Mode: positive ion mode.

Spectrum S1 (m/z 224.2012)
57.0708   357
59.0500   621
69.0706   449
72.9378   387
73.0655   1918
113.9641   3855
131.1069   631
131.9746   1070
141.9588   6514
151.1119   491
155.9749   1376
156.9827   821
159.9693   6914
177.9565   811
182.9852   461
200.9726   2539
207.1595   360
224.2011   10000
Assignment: The ion is C14H26NO+. Much of the strong signal is not assigned to this ion. It comes off at 8.7 min.

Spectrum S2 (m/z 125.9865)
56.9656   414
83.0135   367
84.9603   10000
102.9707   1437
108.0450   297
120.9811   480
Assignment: Probably not a sample metabolite as such: calcium adduct ion, CaC3H4NO2+. It comes off at 7.1 min.

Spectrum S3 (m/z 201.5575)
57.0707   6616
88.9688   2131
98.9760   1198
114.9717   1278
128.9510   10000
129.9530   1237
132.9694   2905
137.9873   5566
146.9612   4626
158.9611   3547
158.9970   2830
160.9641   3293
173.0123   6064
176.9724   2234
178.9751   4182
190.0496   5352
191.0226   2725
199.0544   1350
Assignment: No confident match or formula. It comes off at 7.6 min.

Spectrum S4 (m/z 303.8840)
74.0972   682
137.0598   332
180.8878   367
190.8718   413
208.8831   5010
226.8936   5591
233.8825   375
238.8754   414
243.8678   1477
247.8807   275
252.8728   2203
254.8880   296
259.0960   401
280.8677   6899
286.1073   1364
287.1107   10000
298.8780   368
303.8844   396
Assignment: Likely inorganic or metal-containing ion. It comes off at 5.6 min.

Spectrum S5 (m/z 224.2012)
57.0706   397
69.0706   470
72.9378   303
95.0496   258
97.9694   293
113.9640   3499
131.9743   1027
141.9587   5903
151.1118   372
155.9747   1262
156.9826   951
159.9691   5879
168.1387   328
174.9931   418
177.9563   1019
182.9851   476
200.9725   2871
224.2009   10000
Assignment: The ion is C14H26NO+. Much of the strong signal is not assigned to this ion. It comes off at 6.0 min.

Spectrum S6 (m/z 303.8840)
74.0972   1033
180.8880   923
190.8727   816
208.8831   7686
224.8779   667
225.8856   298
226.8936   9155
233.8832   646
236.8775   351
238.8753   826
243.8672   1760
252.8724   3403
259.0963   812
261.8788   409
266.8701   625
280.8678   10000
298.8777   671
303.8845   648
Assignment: Likely inorganic or metal-containing ion. It comes off at 6.9 min.

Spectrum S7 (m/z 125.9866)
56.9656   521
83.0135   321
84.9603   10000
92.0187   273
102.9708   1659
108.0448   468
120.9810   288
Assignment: Probably not a sample metabolite as such: calcium adduct ion, CaC3H4NO2+. It comes off at 6.1 min.

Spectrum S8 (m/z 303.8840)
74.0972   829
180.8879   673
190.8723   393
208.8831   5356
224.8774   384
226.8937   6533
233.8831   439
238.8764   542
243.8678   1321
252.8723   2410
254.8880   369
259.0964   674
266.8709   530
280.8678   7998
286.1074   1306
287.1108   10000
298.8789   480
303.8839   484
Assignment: Likely inorganic or metal-containing ion. It comes off at 6.3 min.

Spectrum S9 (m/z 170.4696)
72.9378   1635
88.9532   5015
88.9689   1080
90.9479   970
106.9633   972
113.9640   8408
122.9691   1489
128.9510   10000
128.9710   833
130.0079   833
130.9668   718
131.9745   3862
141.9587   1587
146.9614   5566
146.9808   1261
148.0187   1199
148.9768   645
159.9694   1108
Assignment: Likely inorganic or metal-containing ion. It comes off at 8.5 min.

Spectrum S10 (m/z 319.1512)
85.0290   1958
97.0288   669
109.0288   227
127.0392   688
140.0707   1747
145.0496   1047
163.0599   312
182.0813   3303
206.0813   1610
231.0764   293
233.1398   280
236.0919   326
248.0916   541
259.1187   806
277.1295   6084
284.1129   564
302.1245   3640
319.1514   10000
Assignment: C13H23N2O7+; most likely C13H19NO7 as [M+NH4]+. No structure assigned. This scan alone may not settle the call. It comes off at 5.9 min.
Chance of each structure for C13H19NO7 [M+NH4]+: CCC1=C(C)C(=O)N(C2OC(CO)C(O)C(O)C2O)C1=O (0.34) | other (0.66)
Peak formulas, by exact mass: 85.0290: C4H5O2+ | 97.0288: C5H5O2+ | 127.0392: C6H7O3+ | 140.0707: C7H10NO2+ | 145.0496: C6H9O4+ | 163.0599: C6H11O5+ | 182.0813: C9H12NO3+ | 206.0813: C11H12NO3+ | 231.0764: C12H11N2O3+ | 236.0919: C12H14NO4+ | 248.0916: C13H14NO4+ | 259.1187: C12H19O6+ | 277.1295: C12H21O7+ | 284.1129: C13H18NO6+ | 302.1245: C13H20NO7+ | 319.1514: C13H23N2O7+ precursor

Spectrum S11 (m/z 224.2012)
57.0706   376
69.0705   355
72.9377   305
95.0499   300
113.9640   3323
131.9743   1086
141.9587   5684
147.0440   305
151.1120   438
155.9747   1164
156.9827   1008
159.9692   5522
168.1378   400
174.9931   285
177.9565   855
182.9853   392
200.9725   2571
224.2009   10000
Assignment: The ion is C14H26NO+. Much of the strong signal is not assigned to this ion. It comes off at 7.2 min.

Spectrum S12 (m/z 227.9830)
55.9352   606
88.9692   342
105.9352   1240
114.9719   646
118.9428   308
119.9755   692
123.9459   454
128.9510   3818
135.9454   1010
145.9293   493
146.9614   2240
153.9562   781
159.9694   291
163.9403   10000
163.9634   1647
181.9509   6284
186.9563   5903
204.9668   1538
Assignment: Likely inorganic or metal-containing ion. It comes off at 6.8 min.

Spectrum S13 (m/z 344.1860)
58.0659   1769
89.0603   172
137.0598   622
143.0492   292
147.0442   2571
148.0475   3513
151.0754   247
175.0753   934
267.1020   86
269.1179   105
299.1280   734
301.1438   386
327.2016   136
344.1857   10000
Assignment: Tentative composition C20H26NO4+. It comes off at 7.5 min.
Peak formulas, by exact mass: 58.0659: C3H8N+ | 137.0598: C8H9O2+ | 143.0492: C10H7O+ | 147.0442: C9H7O2+ | 151.0754: C9H11O2+ | 175.0753: C11H11O2+ | 299.1280: C18H19O4+ | 301.1438: C18H21O4+ | 344.1857: C20H26NO4+ precursor

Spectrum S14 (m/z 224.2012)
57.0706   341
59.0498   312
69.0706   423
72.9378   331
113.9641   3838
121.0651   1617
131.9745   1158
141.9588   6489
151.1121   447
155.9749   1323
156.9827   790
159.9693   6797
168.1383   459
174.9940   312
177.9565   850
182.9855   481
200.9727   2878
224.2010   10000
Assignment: The ion is C14H26NO+. Much of the strong signal is not assigned to this ion. It comes off at 8.0 min.

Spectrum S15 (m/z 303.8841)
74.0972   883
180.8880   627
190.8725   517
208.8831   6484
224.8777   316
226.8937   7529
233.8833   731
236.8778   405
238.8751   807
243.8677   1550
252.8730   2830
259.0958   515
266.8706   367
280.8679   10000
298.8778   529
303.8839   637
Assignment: Likely inorganic or metal-containing ion. It comes off at 8.0 min.

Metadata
Species: Piper sarmentosum
Instrument: Q Exactive
Material: leaf
Dataset: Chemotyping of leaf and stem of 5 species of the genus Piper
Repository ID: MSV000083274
